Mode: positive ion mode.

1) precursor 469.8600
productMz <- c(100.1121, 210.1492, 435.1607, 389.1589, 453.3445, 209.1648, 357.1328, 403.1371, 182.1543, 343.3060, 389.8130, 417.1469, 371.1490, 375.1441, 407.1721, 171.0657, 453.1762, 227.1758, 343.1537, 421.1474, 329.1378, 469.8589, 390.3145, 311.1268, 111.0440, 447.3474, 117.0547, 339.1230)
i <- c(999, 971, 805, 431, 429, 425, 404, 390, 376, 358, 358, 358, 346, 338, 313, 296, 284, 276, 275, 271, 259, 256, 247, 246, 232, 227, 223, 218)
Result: By mass alone: 171.0657 C8H11O4+, 117.0547 C5H9O3+, 111.0440 C6H7O2+, 100.1121 C6H14N+. Formula: undetermined. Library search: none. RT = 5.7 min

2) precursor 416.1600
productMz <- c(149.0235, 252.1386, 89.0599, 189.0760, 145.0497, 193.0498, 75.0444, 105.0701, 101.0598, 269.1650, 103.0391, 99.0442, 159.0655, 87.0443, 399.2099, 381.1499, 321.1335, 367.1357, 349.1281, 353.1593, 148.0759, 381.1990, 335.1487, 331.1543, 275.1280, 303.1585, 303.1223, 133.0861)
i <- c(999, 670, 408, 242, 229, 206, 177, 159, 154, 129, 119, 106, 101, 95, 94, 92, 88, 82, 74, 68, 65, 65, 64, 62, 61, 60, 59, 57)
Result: By mass alone: 159.0655 C7H11O4+, 145.0497 C6H9O4+, 133.0861 C6H13O3+, 105.0701 C8H9+, 103.0391 C4H7O3+, 101.0598 C5H9O2+, 99.0442 C5H7O2+, 89.0599 C4H9O2+, 87.0443 C4H7O2+, 75.0444 C3H7O2+. Possible markers: 89.0599 (polyethylene glycol unit). Formula: undetermined. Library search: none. RT = 6.7 min

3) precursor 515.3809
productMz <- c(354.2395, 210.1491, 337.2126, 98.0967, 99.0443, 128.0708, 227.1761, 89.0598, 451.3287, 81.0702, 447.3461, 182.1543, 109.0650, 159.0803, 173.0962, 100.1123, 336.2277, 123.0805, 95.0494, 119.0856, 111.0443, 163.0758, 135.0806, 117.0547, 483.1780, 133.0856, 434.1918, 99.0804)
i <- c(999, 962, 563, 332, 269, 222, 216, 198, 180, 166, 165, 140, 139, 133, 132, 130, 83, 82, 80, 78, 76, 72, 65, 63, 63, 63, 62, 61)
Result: By mass alone: 135.0806 C9H11O+, 128.0708 C6H10NO2+, 123.0805 C8H11O+, 119.0856 C9H11+, 117.0547 C5H9O3+, 111.0443 C6H7O2+, 109.0650 C7H9O+, 100.1123 C6H14N+, 99.0804 C6H11O+, 99.0443 C5H7O2+, 98.0967 C6H12N+, 95.0494 C6H7O+, 89.0598 C4H9O2+, 81.0702 C6H9+. Possible markers: 89.0598 (polyethylene glycol unit). Tentative formulas, best first: C26H51N4O6+ 0.28. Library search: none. RT = 5.4 min

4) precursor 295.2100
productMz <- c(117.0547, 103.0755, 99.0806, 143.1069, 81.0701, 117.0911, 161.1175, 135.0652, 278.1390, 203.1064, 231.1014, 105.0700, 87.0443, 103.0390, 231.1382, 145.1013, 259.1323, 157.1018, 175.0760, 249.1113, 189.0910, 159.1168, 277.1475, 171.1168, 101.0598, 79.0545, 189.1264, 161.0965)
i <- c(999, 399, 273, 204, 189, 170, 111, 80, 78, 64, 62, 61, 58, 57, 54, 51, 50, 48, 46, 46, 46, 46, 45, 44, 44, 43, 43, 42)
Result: By mass alone: 161.1175 C8H17O3+, 135.0652 C5H11O4+, 117.0911 C6H13O2+, 105.0700 C8H9+, 103.0755 C5H11O2+, 99.0806 C6H11O+, 87.0443 C4H7O2+, 81.0701 C6H9+. Formula: undetermined. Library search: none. RT = 4.8 min

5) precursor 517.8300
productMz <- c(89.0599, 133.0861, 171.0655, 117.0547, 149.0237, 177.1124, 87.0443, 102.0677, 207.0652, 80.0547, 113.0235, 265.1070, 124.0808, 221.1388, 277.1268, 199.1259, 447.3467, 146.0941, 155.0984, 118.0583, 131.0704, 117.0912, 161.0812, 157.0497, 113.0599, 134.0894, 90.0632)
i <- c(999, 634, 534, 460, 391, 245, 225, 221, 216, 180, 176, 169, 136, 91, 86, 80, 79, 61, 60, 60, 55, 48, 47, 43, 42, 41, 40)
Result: By mass alone: 171.0655 C8H11O4+, 133.0861 C6H13O3+, 131.0704 C6H11O3+, 117.0547 C5H9O3+, 113.0235 C5H5O3+, 89.0599 C4H9O2+, 87.0443 C4H7O2+. Possible markers: 133.0861 (polyethylene glycol unit), 89.0599 (polyethylene glycol unit). Formula: undetermined. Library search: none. RT = 6.7 min

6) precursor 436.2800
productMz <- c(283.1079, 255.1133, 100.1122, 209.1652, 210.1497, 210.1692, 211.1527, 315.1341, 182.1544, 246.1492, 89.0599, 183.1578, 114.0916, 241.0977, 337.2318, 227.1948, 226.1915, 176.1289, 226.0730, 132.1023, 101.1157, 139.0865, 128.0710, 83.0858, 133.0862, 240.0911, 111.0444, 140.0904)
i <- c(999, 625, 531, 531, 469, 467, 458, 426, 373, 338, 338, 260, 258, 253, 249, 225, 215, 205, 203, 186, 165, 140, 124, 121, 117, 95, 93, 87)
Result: By mass alone: 139.0865 C7H11N2O+, 133.0862 C6H13O3+, 132.1023 C6H14NO2+, 128.0710 C6H10NO2+, 114.0916 C6H12NO+, 111.0444 C6H7O2+, 100.1122 C6H14N+, 89.0599 C4H9O2+, 83.0858 C6H11+. Possible markers: 89.0599 (polyethylene glycol unit). Formula: undetermined. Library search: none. RT = 4.6 min

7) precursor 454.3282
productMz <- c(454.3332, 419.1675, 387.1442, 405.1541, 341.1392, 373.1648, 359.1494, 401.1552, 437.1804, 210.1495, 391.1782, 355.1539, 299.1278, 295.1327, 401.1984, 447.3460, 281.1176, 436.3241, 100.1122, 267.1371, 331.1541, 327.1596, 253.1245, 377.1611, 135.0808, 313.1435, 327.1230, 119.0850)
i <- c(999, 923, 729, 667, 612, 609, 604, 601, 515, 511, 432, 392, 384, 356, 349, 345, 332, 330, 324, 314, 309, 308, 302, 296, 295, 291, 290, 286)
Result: By mass alone: 135.0808 C9H11O+, 100.1122 C6H14N+. Formula: undetermined. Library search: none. RT = 6.0 min

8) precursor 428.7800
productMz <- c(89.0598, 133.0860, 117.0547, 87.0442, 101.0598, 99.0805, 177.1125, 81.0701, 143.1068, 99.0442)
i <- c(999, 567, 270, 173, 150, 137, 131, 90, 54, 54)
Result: By mass alone: 143.1068 C8H15O2+, 133.0860 C6H13O3+, 117.0547 C5H9O3+, 101.0598 C5H9O2+, 99.0805 C6H11O+, 99.0442 C5H7O2+, 89.0598 C4H9O2+, 87.0442 C4H7O2+, 81.0701 C6H9+. Possible markers: 133.0860 (polyethylene glycol unit), 89.0598 (polyethylene glycol unit). Formula: undetermined. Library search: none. RT = 6.0 min

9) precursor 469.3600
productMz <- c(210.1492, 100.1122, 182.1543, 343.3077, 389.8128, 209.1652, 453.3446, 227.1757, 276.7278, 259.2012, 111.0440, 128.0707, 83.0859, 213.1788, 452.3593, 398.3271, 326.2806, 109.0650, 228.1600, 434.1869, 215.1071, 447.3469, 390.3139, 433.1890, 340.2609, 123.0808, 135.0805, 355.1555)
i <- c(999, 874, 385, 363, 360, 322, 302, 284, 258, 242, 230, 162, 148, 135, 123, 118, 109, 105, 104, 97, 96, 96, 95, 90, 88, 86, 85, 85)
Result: By mass alone: 135.0805 C9H11O+, 128.0707 C6H10NO2+, 123.0808 C8H11O+, 111.0440 C6H7O2+, 109.0650 C7H9O+, 100.1122 C6H14N+, 83.0859 C6H11+. Formula: undetermined. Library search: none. RT = 5.7 min

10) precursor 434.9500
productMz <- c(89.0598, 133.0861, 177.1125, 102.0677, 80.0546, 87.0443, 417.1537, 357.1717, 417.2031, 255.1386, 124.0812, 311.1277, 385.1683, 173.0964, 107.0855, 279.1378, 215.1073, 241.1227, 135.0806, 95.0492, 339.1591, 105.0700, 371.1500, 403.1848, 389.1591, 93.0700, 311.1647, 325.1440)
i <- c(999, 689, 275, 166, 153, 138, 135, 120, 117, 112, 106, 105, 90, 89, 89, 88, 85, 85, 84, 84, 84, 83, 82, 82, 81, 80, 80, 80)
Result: By mass alone: 135.0806 C9H11O+, 133.0861 C6H13O3+, 107.0855 C8H11+, 105.0700 C8H9+, 95.0492 C6H7O+, 93.0700 C7H9+, 89.0598 C4H9O2+, 87.0443 C4H7O2+. Possible markers: 133.0861 (polyethylene glycol unit), 89.0598 (polyethylene glycol unit). Formula: undetermined. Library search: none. RT = 6.0 min

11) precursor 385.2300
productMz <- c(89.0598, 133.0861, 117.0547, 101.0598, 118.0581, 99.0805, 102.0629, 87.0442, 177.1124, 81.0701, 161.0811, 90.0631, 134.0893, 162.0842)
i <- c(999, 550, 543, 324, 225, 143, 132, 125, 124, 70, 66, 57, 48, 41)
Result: By mass alone: 161.0811 C7H13O4+, 133.0861 C6H13O3+, 117.0547 C5H9O3+, 101.0598 C5H9O2+, 99.0805 C6H11O+, 89.0598 C4H9O2+, 87.0442 C4H7O2+, 81.0701 C6H9+. Possible markers: 133.0861 (polyethylene glycol unit), 89.0598 (polyethylene glycol unit). Formula: undetermined. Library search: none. RT = 5.8 min

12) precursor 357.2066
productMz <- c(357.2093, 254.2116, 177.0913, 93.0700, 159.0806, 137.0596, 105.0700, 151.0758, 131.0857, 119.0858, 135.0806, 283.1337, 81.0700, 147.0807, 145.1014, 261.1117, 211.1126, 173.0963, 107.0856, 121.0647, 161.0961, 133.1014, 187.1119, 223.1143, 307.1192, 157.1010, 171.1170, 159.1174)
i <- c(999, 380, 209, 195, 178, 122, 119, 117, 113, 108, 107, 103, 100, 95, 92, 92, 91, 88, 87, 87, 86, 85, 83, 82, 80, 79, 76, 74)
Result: By mass alone: 171.1170 C13H15+, 159.1174 C12H15+, 157.1010 C12H13+, 151.0758 C9H11O2+, 145.1014 C11H13+, 135.0806 C9H11O+, 133.1014 C10H13+, 131.0857 C10H11+, 121.0647 C8H9O+, 119.0858 C9H11+, 107.0856 C8H11+, 105.0700 C8H9+, 93.0700 C7H9+, 81.0700 C6H9+. Formula: undetermined. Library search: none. RT = 6.1 min

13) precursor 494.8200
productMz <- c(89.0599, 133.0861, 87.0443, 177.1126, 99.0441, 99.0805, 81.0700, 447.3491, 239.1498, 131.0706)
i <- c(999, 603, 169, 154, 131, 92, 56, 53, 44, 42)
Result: By mass alone: 133.0861 C6H13O3+, 99.0805 C6H11O+, 99.0441 C5H7O2+, 89.0599 C4H9O2+, 87.0443 C4H7O2+, 81.0700 C6H9+. Possible markers: 133.0861 (polyethylene glycol unit), 89.0599 (polyethylene glycol unit). Formula: undetermined. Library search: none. RT = 6.3 min

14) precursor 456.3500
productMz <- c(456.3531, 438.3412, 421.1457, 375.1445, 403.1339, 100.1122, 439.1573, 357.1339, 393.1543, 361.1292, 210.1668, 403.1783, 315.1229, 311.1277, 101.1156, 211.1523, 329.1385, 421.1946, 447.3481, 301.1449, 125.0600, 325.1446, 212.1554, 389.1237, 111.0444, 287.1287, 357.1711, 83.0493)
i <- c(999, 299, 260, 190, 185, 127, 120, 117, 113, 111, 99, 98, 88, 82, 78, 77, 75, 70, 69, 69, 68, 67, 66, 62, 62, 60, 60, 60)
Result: By mass alone: 125.0600 C7H9O2+, 111.0444 C6H7O2+, 100.1122 C6H14N+, 83.0493 C5H7O+. Formula: undetermined. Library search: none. RT = 4.7 min

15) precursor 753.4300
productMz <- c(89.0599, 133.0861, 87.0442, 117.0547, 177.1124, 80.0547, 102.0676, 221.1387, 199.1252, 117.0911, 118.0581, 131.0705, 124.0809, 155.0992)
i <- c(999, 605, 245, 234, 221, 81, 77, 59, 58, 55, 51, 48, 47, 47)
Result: Likely formula C32H62O18 ([M+NH4]+, ion C32H66NO18+). What was isolated is the M+1 isotope of that ion. (p = 0.74). RT = 6.2 min

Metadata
Source given for the study: environmental samples
Acquired on: Q Exactive
Preparation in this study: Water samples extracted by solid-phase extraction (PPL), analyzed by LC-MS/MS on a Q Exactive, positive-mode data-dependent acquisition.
Extract: solid-phase extraction (PPL)
Material: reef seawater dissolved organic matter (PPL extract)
Setting: coral reef, Moorea
Project: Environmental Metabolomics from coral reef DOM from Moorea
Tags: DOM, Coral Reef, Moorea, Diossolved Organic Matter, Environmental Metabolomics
